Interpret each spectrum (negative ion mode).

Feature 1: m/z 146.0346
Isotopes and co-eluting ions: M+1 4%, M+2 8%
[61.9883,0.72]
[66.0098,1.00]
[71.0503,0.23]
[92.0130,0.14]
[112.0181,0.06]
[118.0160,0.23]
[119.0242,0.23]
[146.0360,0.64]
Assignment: Neutral losses: HCN to 119.0242. tR 2.6 min. Energy setting: 40.

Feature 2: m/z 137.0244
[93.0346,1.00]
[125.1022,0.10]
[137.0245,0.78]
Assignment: Composition C7H5O3-; not identified further. This scan alone may not settle the call. (p = 0.98) The spectrum may be mixed. tR 2.5 min. Energy setting: 20.
Fragment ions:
- 93.0346 C6H5O- loss of CO2
- 137.0245 C7H5O3- (precursor)

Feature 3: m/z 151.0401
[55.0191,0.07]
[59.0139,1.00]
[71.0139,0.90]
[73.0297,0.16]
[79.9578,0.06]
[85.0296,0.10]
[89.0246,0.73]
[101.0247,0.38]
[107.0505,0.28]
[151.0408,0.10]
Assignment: Ion formula probably C8H7O3-. (p = 0.77) The spectrum may be mixed. tR 2.6 min. Energy setting: 40.
Fragment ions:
- 55.0191 C3H3O- loss of C5H4O2
- 59.0139 C2H3O2- loss of C6H4O
- 71.0139 C3H3O2- loss of C5H4O
- 85.0296 C4H5O2- loss of C4H2O
- 101.0247 C4H5O3- loss of C4H2
- 107.0505 C7H7O- loss of CO2
- 151.0408 C8H7O3- (precursor)

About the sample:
Instrument: Thermo Orbitrap Exploris 120
Run type: pooled QC
Run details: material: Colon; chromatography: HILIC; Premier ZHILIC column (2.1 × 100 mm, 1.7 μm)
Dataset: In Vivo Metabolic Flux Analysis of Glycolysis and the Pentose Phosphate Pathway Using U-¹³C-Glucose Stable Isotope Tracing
